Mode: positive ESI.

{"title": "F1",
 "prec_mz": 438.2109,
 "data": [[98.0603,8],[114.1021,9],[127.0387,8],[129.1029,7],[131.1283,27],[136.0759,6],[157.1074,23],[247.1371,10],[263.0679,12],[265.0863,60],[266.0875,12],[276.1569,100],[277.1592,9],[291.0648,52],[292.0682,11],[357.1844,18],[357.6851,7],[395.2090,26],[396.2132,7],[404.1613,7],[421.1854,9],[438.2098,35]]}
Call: Losses from the precursor: C6H10O5 to 276.1569. Low-mass fragments fit 157.1074 C6H13N4O+, 136.0759 C8H10NO+, 131.1283 C5H15N4+, 127.0387 C6H7O3+, 114.1021 C5H12N3+, 98.0603 C5H8NO+. No confident formula. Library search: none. Eluted at 3.0 min.

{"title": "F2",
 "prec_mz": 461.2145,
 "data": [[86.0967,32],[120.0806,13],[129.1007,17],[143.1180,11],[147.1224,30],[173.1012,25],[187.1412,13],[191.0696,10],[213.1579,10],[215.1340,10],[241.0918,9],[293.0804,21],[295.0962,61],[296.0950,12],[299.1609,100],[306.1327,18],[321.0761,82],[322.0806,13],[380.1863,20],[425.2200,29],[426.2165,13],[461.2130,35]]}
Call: Losses from the precursor: C6H10O5 to 299.1609. Low-mass fragments fit 143.1180 C7H15N2O+, 120.0806 C8H10N+, 86.0967 C5H12N+. Often a marker: 86.0967 (leucine or isoleucine immonium); isomers are possible. No confident formula. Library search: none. Eluted at 3.1 min.

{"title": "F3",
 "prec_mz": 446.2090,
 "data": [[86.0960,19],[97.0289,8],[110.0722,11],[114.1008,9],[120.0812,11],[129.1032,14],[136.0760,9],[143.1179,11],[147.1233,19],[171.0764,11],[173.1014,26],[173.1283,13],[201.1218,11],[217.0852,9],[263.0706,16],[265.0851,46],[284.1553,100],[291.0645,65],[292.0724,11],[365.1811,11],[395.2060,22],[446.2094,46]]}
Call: Losses from the precursor: C6H10O5 to 284.1553. Low-mass fragments fit 173.1283 C8H17N2O2+, 171.0764 C7H11N2O3+, 147.1233 C5H15N4O+, 143.1179 C7H15N2O+, 136.0760 C8H10NO+, 120.0812 C8H10N+, 97.0289 C5H5O2+, 86.0960 C5H12N+. Often a marker: 86.0960 (leucine or isoleucine immonium); isomers are possible. No confident formula. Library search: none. Eluted at 3.1 min.

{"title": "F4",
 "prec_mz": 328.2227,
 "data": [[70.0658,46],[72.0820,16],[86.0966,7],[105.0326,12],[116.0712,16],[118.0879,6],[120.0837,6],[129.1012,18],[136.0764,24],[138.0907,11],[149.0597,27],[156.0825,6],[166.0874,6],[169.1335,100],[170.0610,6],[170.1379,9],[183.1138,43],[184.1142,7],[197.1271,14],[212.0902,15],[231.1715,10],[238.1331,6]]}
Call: Best ion formula, uncertain: C16H30N3O4+. Class: Carboxylic acids and derivatives. Eluted at 3.1 min.
Peak assignments: 70.0658 = C4H8N+ | 86.0966 = C5H12N+ | 105.0326 = C7H5O+ | 116.0712 = C5H10NO2+ | 129.1012 = C6H13N2O+ | 138.0907 = C8H12NO+ | 149.0597 = C9H9O2+ | 169.1335 = C9H17N2O+ | 197.1271 = C10H17N2O2+ | 231.1715 = C14H21N3+•
Possible structures for C16H29N3O4 [M+H]+ (probability): Pro-Val-Ile, CCC(C)C(NC(=O)C(NC(=O)C1CCCN1)C(C)C)C(=O)O (0.32) | Diprotin B, CC(C)CC(NC(=O)C1CCCN1C(=O)C(N)C(C)C)C(=O)O (0.11) | CCC(C)C(NC(=O)C1CCCN1C(=O)C(N)C(C)C)C(=O)O (0.04) | none of these (0.53)

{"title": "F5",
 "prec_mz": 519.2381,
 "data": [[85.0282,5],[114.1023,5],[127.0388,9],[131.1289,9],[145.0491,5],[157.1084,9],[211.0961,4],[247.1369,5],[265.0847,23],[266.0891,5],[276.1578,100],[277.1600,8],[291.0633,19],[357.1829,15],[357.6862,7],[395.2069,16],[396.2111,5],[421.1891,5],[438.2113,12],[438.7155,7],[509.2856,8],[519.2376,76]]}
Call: Low-mass fragments fit 131.1289 C5H15N4+, 127.0388 C6H7O3+, 85.0282 C4H5O2+. No confident formula. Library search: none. Eluted at 3.1 min.

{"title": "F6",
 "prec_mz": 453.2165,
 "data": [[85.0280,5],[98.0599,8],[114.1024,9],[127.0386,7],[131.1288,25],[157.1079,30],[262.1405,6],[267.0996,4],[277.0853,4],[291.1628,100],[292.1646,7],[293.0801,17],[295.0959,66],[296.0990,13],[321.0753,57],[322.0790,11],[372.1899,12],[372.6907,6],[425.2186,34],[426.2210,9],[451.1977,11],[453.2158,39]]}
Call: Losses from the precursor: C6H10O5 to 291.1628. Low-mass fragments fit 157.1079 C6H13N4O+, 131.1288 C5H15N4+, 127.0386 C6H7O3+, 114.1024 C5H12N3+, 98.0599 C5H8NO+, 85.0280 C4H5O2+. No confident formula. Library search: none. Eluted at 3.2 min.

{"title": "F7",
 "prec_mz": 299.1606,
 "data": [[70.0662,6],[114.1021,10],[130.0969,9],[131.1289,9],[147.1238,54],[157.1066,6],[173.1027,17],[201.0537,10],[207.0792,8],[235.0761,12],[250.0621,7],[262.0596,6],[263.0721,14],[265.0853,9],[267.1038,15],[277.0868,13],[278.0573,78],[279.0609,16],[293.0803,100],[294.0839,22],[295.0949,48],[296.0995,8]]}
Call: Low-mass fragments fit 147.1238 C5H15N4O+, 131.1289 C5H15N4+, 130.0969 C5H12N3O+, 114.1021 C5H12N3+. No confident formula. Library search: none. Eluted at 3.2 min.

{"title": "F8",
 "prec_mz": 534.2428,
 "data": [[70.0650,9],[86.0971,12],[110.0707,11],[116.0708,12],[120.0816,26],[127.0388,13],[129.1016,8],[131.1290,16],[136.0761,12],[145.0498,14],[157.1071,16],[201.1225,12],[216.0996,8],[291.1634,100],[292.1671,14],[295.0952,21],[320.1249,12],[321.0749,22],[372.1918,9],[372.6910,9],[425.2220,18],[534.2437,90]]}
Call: Low-mass fragments fit 136.0761 C8H10NO+, 131.1290 C5H15N4+, 127.0388 C6H7O3+, 116.0708 C5H10NO2+, 110.0707 C5H8N3+, 70.0650 C4H8N+. No confident formula. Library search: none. Eluted at 3.2 min.

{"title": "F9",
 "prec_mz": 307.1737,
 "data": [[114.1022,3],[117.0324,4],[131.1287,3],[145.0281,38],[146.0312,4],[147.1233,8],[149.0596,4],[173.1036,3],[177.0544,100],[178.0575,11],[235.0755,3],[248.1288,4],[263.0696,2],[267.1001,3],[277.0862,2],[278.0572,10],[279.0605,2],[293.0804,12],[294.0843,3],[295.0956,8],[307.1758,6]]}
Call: Low-mass fragments fit 147.1233 C5H15N4O+. Ranked ion formulas (unconfirmed): C13H24N4NaO3+ 0.10. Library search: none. Eluted at 3.2 min.

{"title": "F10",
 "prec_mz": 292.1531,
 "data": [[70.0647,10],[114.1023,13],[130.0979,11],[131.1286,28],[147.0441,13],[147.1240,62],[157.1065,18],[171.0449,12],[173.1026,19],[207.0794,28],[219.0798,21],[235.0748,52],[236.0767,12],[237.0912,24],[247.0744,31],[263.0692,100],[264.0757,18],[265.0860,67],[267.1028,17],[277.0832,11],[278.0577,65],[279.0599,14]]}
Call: Low-mass fragments fit 173.1026 C6H13N4O2+, 147.1240 C5H15N4O+, 131.1286 C5H15N4+, 114.1023 C5H12N3+, 70.0647 C4H8N+. No confident formula. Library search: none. Eluted at 3.2 min.

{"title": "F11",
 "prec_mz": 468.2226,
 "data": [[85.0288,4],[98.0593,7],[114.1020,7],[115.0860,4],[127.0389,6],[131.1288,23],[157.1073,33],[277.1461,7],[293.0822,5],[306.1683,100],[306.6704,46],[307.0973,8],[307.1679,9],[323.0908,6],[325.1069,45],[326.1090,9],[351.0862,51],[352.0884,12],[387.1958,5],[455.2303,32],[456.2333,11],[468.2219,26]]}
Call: Losses from the precursor: C6H10O5 to 306.1683. Low-mass fragments fit 157.1073 C6H13N4O+, 131.1288 C5H15N4+, 127.0389 C6H7O3+, 114.1020 C5H12N3+. No confident formula. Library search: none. Eluted at 3.2 min.

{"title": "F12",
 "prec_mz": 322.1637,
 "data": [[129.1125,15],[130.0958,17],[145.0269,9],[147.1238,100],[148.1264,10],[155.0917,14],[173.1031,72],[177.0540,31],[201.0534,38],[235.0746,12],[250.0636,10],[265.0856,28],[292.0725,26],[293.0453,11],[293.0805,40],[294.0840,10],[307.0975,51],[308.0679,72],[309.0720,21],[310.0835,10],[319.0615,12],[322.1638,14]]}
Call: Low-mass fragments fit 155.0917 C6H11N4O+, 147.1238 C5H15N4O+, 129.1125 C5H13N4+. No confident formula. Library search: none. Eluted at 3.3 min.

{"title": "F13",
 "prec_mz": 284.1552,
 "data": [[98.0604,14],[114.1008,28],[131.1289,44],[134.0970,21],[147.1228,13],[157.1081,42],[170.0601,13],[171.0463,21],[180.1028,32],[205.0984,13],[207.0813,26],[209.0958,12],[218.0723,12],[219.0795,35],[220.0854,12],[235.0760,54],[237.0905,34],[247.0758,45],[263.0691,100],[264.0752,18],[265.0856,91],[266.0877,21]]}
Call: Low-mass fragments fit 157.1081 C6H13N4O+, 131.1289 C5H15N4+. No confident formula. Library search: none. Eluted at 3.3 min.

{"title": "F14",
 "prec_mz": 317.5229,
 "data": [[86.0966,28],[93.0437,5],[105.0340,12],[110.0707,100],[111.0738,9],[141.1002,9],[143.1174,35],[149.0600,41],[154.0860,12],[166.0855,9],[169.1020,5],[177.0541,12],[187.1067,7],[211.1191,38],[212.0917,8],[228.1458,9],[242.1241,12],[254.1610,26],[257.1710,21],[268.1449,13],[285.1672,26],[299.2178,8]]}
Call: Low-mass fragments fit 110.0707 C5H8N3+, 86.0966 C5H12N+. Often a marker: 110.0707 (histidine immonium), 86.0966 (leucine or isoleucine immonium); isomers are possible. No confident formula. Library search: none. Eluted at 3.3 min.

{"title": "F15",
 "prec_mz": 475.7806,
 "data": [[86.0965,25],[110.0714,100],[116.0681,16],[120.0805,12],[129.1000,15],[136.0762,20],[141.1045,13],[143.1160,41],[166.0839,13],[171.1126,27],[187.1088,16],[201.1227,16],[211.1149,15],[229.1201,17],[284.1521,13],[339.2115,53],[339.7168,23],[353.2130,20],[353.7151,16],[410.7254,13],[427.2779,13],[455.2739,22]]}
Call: Low-mass fragments fit 171.1126 C8H15N2O2+, 120.0805 C8H10N+, 86.0965 C5H12N+. Often a marker: 86.0965 (leucine or isoleucine immonium); isomers are possible. No confident formula. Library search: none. Eluted at 3.3 min.

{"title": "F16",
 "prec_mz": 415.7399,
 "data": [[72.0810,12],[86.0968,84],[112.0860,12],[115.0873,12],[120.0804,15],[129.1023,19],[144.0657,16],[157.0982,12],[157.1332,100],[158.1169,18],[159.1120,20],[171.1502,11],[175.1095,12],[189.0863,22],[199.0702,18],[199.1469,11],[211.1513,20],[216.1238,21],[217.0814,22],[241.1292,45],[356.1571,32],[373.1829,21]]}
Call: Low-mass fragments fit 157.1332 C8H17N2O+, 144.0657 C6H10NO3+, 129.1023 C6H13N2O+, 120.0804 C8H10N+, 112.0860 C5H10N3+, 86.0968 C5H12N+, 72.0810 C4H10N+. Often a marker: 86.0968 (leucine or isoleucine immonium); isomers are possible. No confident formula. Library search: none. Eluted at 3.4 min.

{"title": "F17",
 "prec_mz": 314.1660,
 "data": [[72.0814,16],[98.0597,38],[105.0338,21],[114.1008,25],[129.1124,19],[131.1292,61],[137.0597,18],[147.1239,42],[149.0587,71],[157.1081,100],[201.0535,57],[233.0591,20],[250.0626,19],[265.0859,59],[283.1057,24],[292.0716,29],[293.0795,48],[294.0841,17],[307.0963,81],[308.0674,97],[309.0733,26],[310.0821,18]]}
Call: Low-mass fragments fit 157.1081 C6H13N4O+, 147.1239 C5H15N4O+, 131.1292 C5H15N4+, 98.0597 C5H8NO+. No confident formula. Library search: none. Eluted at 3.4 min.

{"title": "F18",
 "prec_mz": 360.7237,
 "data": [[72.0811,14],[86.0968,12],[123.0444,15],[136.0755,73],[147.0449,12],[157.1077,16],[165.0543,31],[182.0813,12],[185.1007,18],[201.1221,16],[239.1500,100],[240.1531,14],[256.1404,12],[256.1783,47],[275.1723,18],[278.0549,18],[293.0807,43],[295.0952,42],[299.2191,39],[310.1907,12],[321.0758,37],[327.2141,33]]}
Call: Low-mass fragments fit 157.1077 C6H13N4O+, 136.0755 C8H10NO+, 123.0444 C7H7O2+, 86.0968 C5H12N+, 72.0811 C4H10N+. Often a marker: 136.0755 (tyrosine immonium); isomers are possible. No confident formula. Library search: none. Eluted at 3.4 min.

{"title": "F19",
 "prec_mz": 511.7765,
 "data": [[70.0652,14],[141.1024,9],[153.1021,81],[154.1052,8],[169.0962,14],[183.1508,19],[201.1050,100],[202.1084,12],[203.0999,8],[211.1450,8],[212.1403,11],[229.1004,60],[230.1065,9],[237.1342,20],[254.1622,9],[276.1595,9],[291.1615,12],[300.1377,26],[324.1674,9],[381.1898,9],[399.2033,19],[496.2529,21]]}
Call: Low-mass fragments fit 153.1021 C8H13N2O+, 141.1024 C7H13N2O+, 70.0652 C4H8N+. No confident formula. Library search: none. Eluted at 3.5 min.

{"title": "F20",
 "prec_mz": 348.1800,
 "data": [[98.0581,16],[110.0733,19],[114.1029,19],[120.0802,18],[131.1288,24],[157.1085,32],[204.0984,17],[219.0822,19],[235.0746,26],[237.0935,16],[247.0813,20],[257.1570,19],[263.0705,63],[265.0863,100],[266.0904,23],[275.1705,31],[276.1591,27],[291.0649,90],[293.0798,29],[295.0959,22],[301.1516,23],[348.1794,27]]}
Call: Low-mass fragments fit 131.1288 C5H15N4+, 120.0802 C8H10N+. Often a marker: 120.0802 (phenylalanine immonium); isomers are possible. No confident formula. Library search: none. Eluted at 3.5 min.

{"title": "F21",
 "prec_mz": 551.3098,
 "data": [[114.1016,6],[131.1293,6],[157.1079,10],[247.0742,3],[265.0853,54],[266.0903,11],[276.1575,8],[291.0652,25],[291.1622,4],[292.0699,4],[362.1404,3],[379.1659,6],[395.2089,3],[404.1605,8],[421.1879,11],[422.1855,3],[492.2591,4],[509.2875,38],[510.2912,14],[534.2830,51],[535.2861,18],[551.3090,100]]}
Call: Tentatively Hordatine A, NC(N)=NCCCCNC(=O)C=Cc1ccc2c(c1)C(C(=O)NCCCCN=C(N)N)C(c1ccc(O)cc1)O2 (C28H38N8O4, [M+H]+). Class: 2-arylbenzofuran flavonoids. Eluted at 3.5 min.
Peak assignments: 114.1016 = C5H12N3+ | 131.1293 = C5H15N4+ | 157.1079 = C6H13N4O+ | 247.0742 = C17H11O2+ | 265.0853 = C17H13O3+ | 379.1659 = C22H23N2O4+ | 404.1605 = C23H22N3O4+ | 492.2591 = C27H34N5O4+ | 509.2875 = C27H37N6O4+ | 534.2830 = C28H36N7O4+ | 551.3090 = C28H39N8O4+ (precursor)
Possible structures for C28H38N8O4 [M+H]+ (probability): Hordatine A, NC(N)=NCCCCNC(=O)C=Cc1ccc2c(c1)C(C(=O)NCCCCN=C(N)N)C(c1ccc(O)cc1)O2 (0.66) | NNC=NCCCCNC(=O)C=Cc1ccc2c(c1)C(C(=O)NCCCCN=CNN)C(c1ccc(O)cc1)O2 (0.04) | none of these (0.30)

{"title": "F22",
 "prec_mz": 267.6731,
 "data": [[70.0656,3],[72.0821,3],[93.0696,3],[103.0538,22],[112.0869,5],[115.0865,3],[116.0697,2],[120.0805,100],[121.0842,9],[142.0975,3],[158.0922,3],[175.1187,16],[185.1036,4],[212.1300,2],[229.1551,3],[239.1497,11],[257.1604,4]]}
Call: No confident formula. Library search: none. Eluted at 3.5 min.

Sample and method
Source given for the study: food fermentation metagenome
Instrument: maXis
Preparation in this study: Ethanol extraction of fermented liquids; C18 reversed-phase UHPLC, Bruker maXis Impact, positive polarity LC-MS/MS.
Study design: Untargeted LC-MS/MS metabolomics of commercial and homemade fermented beverages and related liquid foods (beer, wine, kombucha, spirits, kefir and others) from the Global FoodOmics project. Samples differ by product type and there is no experimental intervention.
Sample metadata: setting: beverage; extract: ethanol; food ontology: beer; method: C18 RP-UHPLC, positive mode, maXis Impact; material: Beer
Dataset: GFOP - Food - Plate3 fermentedLQ
